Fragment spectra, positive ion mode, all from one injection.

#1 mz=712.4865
55.055|6 C4H7+
57.070|26 C4H9+
67.055|19 C5H7+
69.070|11 C5H9+
71.086|24 C5H11+
79.054|12 C6H7+
81.070|25 C6H9+
83.086|17 C6H11+
85.101|15 C6H13+
91.054|20 C7H7+
93.070|19 C7H9+
95.086|35 C7H11+
97.101|12 C7H13+
105.070|15 C8H9+
107.085|9 C8H11+
109.101|21 C8H13+
115.086|6
117.069|7 C9H9+
119.085|24 C9H11+
120.966|6
121.101|12 C9H13+
123.117|12 C9H15+
131.085|7 C10H11+
133.101|14 C10H13+
135.116|8 C10H15+
137.132|5 C10H17+
147.116|9 C11H15+
164.008|6
175.147|22 C13H19+
184.072|40 C5H15NO4P+
239.236|12 C16H31O+
302.247|10 C20H32NO+
311.257|15 C19H35O3+
313.272|100 C19H37O3+
367.284|10 C22H39O4+
571.469|50 C37H63O4+
Which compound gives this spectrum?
Ion formula probably C39H71NO8P+. Likely class: Glycerophospholipids. (p = 0.88). RT = 1435 s

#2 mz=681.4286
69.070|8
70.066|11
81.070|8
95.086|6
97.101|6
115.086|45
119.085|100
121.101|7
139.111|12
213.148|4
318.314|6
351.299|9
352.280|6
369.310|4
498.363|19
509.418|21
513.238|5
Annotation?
Small ions: 139.111 C9H15O+, 121.101 C9H13+, 119.085 C9H11+, 115.086 C5H11N2O+, 97.101 C7H13+, 95.086 C7H11+, 81.070 C6H9+, 70.066 C4H8N+, 69.070 C5H9+. Tentative formulas, best first: C36H61N2O10+, score 0.33. RT = 1435 s

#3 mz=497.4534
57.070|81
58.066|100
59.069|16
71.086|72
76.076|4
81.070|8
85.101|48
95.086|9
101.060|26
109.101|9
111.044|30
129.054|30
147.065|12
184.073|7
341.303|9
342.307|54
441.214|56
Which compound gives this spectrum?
Small ions: 147.065 C6H11O4+, 129.054 C6H9O3+, 111.044 C6H7O2+, 109.101 C8H13+, 101.060 C5H9O2+, 95.086 C7H11+, 85.101 C6H13+, 81.070 C6H9+, 71.086 C5H11+. RT = 1435 s

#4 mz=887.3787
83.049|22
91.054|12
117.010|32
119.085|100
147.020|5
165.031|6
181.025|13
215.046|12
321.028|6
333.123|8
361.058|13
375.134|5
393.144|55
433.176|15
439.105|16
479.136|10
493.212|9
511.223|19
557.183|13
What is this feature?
Small ions: 119.085 C9H11+, 91.054 C7H7+, 83.049 C5H7O+. RT = 1436 s

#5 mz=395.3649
57.070|15 C4H9+
69.070|20 C5H9+
81.070|47 C6H9+
83.086|24 C6H11+
93.070|17 C7H9+
95.085|92 C7H11+
97.101|19 C7H13+
107.085|24 C8H11+
109.101|100 C8H13+
121.101|41 C9H13+
123.116|35 C9H15+
133.101|16 C10H13+
135.116|55 C10H15+
147.116|17 C11H15+
149.131|32 C11H17+
161.132|22 C12H17+
163.147|20 C12H19+
173.132|13 C13H17+
174.989|20
177.163|28 C13H21+
185.010|12
189.005|41
189.164|23 C14H21+
190.008|19
191.178|85 C14H23+
199.026|18
203.020|24
203.178|41 C15H23+
205.195|14 C15H25+
213.041|12
217.194|16
313.288|12 C23H37+ (loss of C6H10)
350.169|13
352.183|15
354.201|21
377.317|13
What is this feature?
Ion formula probably C29H47+. (p = 0.59). RT = 1437 s

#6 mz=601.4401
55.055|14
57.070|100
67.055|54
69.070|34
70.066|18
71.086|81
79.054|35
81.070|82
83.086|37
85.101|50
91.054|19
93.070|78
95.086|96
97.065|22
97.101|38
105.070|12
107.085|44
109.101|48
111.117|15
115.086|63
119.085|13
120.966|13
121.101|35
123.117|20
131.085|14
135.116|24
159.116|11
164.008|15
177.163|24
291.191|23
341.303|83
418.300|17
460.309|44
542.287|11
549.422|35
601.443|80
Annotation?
Small ions: 159.116 C12H15+, 135.116 C10H15+, 131.085 C10H11+, 123.117 C9H15+, 121.101 C9H13+, 119.085 C9H11+, 115.086 C5H11N2O+, 111.117 C8H15+, 109.101 C8H13+, 107.085 C8H11+, 105.070 C8H9+, 97.101 C7H13+, 97.065 C6H9O+, 95.086 C7H11+, 93.070 C7H9+, 91.054 C7H7+, 85.101 C6H13+, 83.086 C6H11+, 81.070 C6H9+, 79.054 C6H7+, 71.086 C5H11+, 70.066 C4H8N+, 69.070 C5H9+, 67.055 C5H7+. Possible markers: 91.054 (benzyl or tropylium), 70.066 (proline immonium). RT = 1440 s

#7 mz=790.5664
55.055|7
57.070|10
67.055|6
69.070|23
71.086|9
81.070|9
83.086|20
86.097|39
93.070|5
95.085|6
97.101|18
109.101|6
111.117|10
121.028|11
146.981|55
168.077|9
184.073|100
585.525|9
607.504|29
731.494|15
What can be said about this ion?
Mass differences fit C3H9N to 731.494. Small ions: 111.117 C8H15+, 109.101 C8H13+, 97.101 C7H13+, 95.085 C7H11+, 86.097 C5H12N+, 83.086 C6H11+, 81.070 C6H9+, 71.086 C5H11+, 69.070 C5H9+, 67.055 C5H7+, 57.070 C4H9+, 55.055 C4H7+. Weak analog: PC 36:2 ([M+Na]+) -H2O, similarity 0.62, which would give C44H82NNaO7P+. RT = 1440 s

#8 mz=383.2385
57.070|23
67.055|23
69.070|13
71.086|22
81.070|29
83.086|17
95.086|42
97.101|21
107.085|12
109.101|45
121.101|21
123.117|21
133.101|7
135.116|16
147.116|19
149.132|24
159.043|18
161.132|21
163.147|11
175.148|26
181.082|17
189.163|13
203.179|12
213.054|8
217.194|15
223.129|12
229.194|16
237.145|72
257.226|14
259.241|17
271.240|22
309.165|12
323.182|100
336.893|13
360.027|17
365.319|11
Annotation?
Small ions: 161.132 C12H17+, 149.132 C11H17+, 147.116 C11H15+, 135.116 C10H15+, 133.101 C10H13+, 123.117 C9H15+, 121.101 C9H13+, 109.101 C8H13+, 107.085 C8H11+, 97.101 C7H13+, 95.086 C7H11+, 83.086 C6H11+, 81.070 C6H9+, 71.086 C5H11+, 69.070 C5H9+, 67.055 C5H7+, 57.070 C4H9+. Tentative formulas, best first: C19H36NaO6+, score 0.21. RT = 1441 s

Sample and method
Source: Pseudovibrio ascidiaceicola
Mass spectrometer: Q Exactive Plus
Preparation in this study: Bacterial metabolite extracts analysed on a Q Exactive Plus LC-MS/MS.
This injection: material: bacterial metabolite extract; setting: Wadden Sea isolate
Title: microbeMASST submission MPI Bremen
Accession: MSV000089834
